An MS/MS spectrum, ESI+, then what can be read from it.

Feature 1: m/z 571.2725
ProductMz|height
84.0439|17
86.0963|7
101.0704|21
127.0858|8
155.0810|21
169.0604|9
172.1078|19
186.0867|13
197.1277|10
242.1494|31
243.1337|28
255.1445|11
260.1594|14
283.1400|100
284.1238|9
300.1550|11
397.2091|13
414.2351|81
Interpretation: Fragments with one fitting formula: 172.1078 C7H14N3O2+, 169.0604 C7H9N2O3+, 155.0810 C7H11N2O2+, 101.0704 C4H9N2O+, 86.0963 C5H12N+, 84.0439 C4H6NO+. Possible markers: 84.0439 (glutamate or glutamine fragment). Candidate ion formulas, none certain: C24H39N6O10+ 0.18. Retention time: 3.6 min.

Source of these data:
Organism: Amycolatopsis japonicum
Mass spectrometer: Orbitrap ID-X
Preparation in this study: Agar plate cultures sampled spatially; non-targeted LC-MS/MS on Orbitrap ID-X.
Setting: agar plate
Data set: Spatial Metabolomics of Amycolatopsis japonicum and different soil strain interactions
MassIVE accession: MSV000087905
